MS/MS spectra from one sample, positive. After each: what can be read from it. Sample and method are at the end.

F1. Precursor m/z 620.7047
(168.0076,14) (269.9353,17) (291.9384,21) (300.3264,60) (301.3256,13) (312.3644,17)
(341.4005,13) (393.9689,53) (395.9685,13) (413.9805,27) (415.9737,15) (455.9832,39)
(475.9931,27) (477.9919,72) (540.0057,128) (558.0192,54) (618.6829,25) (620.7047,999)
Likely inorganic or metal-containing ion. Elutes at 721 s.

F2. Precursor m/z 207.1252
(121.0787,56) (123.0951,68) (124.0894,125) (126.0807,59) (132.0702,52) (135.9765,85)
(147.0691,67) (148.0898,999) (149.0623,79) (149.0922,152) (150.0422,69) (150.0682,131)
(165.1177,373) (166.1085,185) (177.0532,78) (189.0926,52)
Ion formula C10H15N4O+; adduct and structure open. This scan alone may not settle the call. Elutes at 730 s.

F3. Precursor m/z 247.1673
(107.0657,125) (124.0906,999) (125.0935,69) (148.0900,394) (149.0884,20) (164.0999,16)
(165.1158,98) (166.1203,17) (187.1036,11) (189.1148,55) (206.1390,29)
Best ion formula, uncertain: C12H19N6+. Another ion of the same compound would help confirm this. Some main peaks are unassigned, so the spectrum may be mixed. Elutes at 733 s.

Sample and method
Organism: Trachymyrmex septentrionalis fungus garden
Mass spectrometer: maXis
Study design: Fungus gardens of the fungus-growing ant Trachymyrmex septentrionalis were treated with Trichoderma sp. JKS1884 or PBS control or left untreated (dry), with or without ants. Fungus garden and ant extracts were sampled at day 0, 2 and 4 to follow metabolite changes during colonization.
Extract: dichloromethane:methanol 2:1
Treatment: untreated (dry)
Material: fungus garden
Time: day 0
Project: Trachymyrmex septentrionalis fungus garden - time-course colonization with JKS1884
